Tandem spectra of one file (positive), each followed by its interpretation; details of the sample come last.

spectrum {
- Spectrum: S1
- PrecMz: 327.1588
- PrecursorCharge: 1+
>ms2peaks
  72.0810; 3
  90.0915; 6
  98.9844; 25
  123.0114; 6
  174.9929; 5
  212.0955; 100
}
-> Fragments with one fitting formula: 90.0915 C4H12NO+. Formula candidates: C14H24N4O3P+ (score 0.21, explains 76%). Eluted at 451 s. CE 40.

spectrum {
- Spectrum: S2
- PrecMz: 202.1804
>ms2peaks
  57.0702; 1 <C4H9+>
  58.0654; 24 <C3H8N+>
  58.9356; 1
  62.0604; 8 <C2H8NO+>
  67.0544; 1 <C5H7+>
  71.0611; 1
  73.0285; 7 <C3H5O2+>
  81.0701; 2 <C6H9+>
  84.0808; 4 <C5H10N+>
  85.0648; 3 <C5H9O+>
  86.0602; 1 <C4H8NO+>
  88.0758; 4 <C4H10NO+>
  102.0554; 2 <C4H8NO2+>
  102.0916; 23 <C5H12NO+>
  110.9643; 1
  114.0666; 8
  123.1169; 4 <C9H15+ loss of C2H9NO2>
  128.0707; 4
  140.1437; 10 <C9H18N+ loss of C2H6O2>
  156.0655; 4
  167.1066; 2
  184.0979; 2
  202.1806; 100 <C11H24NO2+ precursor>
}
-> C11H24NO2+; most likely C11H23NO2 as [M+H]+. No structure assigned. Confidence 0.74. Eluted at 453 s. CE 40.
Chance of each structure for C11H23NO2 [M+H]+: 4-Hydroxy-1-(2-hydroxyethyl)-2,2,6,6-tetramethylpiperidine, CC1(C)CC(O)CC(C)(C)N1CCO 36% | 1-(1-hydroxyethyl)-2,2,6,6-tetramethylpiperidin-4-ol, CC(O)N1C(C)(C)CC(O)CC1(C)C 27% | none of these 37%

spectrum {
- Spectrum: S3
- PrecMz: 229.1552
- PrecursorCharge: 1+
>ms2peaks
  58.0655; 3 <C3H8N+>
  60.0811; 4 <C3H10N+>
  70.0653; 28 <C4H8N+>
  99.0080; 3 <C4H3O3+>
  114.0552; 2 <C5H8NO2+>
  114.0915; 1 <C6H12NO+>
  124.0764; 3 <C7H10NO+>
  132.0658; 2 <C5H10NO3+ loss of C6H11N>
  142.0866; 25 <C7H12NO2+ loss of C4H9NO>
  170.0816; 2 <C8H12NO3+ loss of C3H9N>
  229.1551; 100 <C11H21N2O3+ precursor>
}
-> [M]+ of C11H21N2O3; best candidate, uncertain: Tmap, CC(C(=O)N1CCCC1C(=O)[O-])[N+](C)(C)C. Class: Carboxylic acids and derivatives. Confidence 0.70. Eluted at 455 s. CE 40.
Chance of each structure for C11H20N2O3 [M]+: Tmap, CC(C(=O)N1CCCC1C(=O)[O-])[N+](C)(C)C 70% | none of these 30%

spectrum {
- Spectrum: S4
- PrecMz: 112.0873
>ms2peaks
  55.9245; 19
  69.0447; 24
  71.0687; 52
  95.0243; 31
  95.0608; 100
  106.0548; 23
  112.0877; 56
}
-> Neutral losses: NH3 to 95.0608. Fragments with one fitting formula: 95.0608 C5H7N2+, 69.0447 C3H5N2+. The spectrum may be mixed. Eluted at 455 s. CE 40.

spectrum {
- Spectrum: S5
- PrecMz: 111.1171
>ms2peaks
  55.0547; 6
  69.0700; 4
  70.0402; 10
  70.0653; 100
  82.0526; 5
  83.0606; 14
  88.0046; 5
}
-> Fragments with one fitting formula: 55.0547 C4H7+. The spectrum may be mixed. Eluted at 450 s. CE 40.

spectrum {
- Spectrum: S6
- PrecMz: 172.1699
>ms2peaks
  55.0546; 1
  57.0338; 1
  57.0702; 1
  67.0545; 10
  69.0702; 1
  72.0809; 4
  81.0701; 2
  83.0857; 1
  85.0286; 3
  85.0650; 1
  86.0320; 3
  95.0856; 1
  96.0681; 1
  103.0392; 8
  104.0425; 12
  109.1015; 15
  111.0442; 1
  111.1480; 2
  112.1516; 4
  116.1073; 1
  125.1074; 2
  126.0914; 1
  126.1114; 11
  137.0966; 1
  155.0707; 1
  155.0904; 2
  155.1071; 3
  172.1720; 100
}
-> Fragments with one fitting formula: 116.1073 C6H14NO+, 85.0650 C5H9O+, 83.0857 C6H11+, 72.0809 C4H10N+, 69.0702 C5H9+, 57.0702 C4H9+, 57.0338 C3H5O+, 55.0546 C4H7+. The spectrum may be mixed. Eluted at 454 s. CE 40.

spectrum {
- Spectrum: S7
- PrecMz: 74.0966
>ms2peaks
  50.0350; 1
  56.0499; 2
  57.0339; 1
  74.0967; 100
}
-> Composition C4H12N+; not identified further. Eluted at 456 s. CE 40.

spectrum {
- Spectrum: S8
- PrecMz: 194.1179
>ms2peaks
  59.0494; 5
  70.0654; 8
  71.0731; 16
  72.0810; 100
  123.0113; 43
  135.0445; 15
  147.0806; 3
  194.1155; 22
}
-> Fragments with one fitting formula: 72.0810 C4H10N+, 70.0654 C4H8N+, 59.0494 C3H7O+. The spectrum may be mixed. Eluted at 453 s. CE 40.

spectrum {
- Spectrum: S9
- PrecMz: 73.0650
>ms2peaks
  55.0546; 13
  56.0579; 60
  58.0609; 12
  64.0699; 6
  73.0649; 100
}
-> C4H9O+; most likely C4H8O as [M+H]+. No structure assigned. Eluted at 453 s. CE 40.

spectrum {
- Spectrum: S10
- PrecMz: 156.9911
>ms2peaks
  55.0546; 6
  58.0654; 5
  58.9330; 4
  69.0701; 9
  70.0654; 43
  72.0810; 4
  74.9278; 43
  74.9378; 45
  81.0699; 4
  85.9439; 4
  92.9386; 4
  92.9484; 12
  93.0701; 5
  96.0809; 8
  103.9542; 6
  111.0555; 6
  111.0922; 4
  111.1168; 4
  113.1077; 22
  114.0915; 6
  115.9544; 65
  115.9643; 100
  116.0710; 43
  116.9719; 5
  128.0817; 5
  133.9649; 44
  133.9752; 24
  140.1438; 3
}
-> Likely inorganic or metal-containing ion. Confidence 0.80. The spectrum may be mixed. Eluted at 457 s. CE 40.

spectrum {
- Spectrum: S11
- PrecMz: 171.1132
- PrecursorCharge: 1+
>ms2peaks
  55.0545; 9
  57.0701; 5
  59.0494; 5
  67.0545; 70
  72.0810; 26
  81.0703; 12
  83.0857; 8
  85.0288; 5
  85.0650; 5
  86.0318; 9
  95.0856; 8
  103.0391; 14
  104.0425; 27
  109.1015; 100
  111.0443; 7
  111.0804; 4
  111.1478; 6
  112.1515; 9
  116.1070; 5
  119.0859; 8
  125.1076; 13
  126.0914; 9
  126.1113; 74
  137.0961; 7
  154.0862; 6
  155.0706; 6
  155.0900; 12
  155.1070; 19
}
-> Composition C8H15N2O2+; not identified further. Eluted at 452 s. CE 40.

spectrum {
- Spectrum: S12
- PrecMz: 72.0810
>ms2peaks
  53.0390; 2
  55.0546; 63 <C4H7+ loss of NH3>
  56.0499; 2
  57.0577; 19
  72.0810; 100 <C4H10N+ precursor>
}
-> Composition C4H10N+; not identified further. May be an in-source fragment. Confidence 1.00. Eluted at 457 s. CE 40.

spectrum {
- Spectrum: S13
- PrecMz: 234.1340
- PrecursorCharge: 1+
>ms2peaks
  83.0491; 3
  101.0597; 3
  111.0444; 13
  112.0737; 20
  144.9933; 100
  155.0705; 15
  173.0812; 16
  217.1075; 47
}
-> Composition C10H20NO5+; not identified further. The spectrum may be mixed. Eluted at 455 s. CE 40.

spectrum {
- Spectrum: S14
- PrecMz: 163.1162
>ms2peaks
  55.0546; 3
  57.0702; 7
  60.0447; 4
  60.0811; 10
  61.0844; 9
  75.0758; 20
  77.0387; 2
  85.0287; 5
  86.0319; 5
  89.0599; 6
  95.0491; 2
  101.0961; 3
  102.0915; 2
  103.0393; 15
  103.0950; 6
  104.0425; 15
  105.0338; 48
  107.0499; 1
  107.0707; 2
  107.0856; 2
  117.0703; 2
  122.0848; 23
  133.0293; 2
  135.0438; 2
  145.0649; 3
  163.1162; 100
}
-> Composition C7H16NO3+; not identified further. What was isolated is the M+1 isotope of that ion. The spectrum may be mixed. Eluted at 451 s. CE 40.

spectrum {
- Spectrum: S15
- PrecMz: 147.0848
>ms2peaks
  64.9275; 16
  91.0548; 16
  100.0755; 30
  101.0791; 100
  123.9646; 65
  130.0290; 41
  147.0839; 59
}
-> Composition C6H12NO3+; not identified further. What was isolated is the M+1 isotope of that ion. The spectrum may be mixed. Eluted at 456 s. CE 40.

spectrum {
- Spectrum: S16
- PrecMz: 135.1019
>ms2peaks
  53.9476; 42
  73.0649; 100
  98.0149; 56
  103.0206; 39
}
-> C6H15O3+; most likely C6H14O3 as [M+H]+. No structure assigned. Much of the strong signal is not assigned to this ion. Eluted at 451 s. CE 40.

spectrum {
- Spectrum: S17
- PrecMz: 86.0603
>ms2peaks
  55.0185; 1 <C3H3O+ loss of CH5N>
  57.0339; 2 <C3H5O+ loss of CH3N>
  58.0655; 3 <C3H8N+ loss of CO>
  68.0496; 1 <C4H6N+ loss of H2O>
  69.0338; 5 <C4H5O+ loss of NH3>
  69.0703; 2
  86.0603; 100 <C4H8NO+ precursor>
}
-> C4H8NO+; most likely C4H7NO as [M+H]+. No structure assigned. Confidence 0.88. Eluted at 456 s. CE 40.
Chance of each structure for C4H7NO [M+H]+: Methacrylamide, C=C(C)C(N)=O 10% | 2-(aminomethyl)prop-2-enal, C=C(C=O)CN 4% | cyclopropanecarboxamide, NC(=O)C1CC1 4% | 3-ethenyloxiran-2-amine, C=CC1OC1N 4% | none of these 78%

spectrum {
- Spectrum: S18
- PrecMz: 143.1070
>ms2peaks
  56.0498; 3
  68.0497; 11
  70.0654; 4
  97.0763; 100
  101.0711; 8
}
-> C8H15O2+; most likely C8H14O2 as [M+H]+. No structure assigned. The spectrum may be mixed. Eluted at 455 s. CE 40.

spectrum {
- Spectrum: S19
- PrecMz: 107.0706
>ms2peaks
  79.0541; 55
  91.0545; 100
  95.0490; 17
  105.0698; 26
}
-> Tentative composition C4H11O3+. This scan alone may not settle the call. Eluted at 453 s. CE 40.

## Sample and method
Instrument: Thermo Q Exactive HF-X Orbitrap
This injection: run type: pooled QC; method: positive ion data-dependent MS/MS; material: Blood (serum); chromatography: HILIC; SeQuant ZIC- pHILIC (150 x 2.1mm,5um)
Title: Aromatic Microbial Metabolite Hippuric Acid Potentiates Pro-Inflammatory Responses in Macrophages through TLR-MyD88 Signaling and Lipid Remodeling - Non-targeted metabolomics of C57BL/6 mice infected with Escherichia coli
